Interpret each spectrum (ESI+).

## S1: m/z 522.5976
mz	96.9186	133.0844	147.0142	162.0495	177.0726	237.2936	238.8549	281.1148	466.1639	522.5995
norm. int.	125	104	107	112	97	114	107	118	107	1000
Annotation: Ion formula probably C36H76N+.

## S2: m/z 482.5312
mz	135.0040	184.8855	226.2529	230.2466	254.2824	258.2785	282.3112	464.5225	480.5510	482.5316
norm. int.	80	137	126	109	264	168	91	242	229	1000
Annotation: Neutral losses: H2O to 464.5225.

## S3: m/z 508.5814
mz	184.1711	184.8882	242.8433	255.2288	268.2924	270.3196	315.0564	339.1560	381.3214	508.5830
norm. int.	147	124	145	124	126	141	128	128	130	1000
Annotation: Ion formula probably C35H74N+. Much of the strong signal is not assigned to this ion.

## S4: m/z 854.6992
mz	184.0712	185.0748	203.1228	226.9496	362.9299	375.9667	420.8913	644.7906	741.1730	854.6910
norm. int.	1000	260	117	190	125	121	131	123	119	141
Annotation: Ion formula probably C50H97NO7P+.

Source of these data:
MS platform: maXis
Study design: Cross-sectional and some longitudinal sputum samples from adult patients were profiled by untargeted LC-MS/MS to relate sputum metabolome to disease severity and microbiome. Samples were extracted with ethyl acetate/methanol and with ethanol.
Run type: blank
Method: C18 reversed-phase, positive ESI, maXis qTOF
Study: Cross Sectional CF Sputum Samples
MassIVE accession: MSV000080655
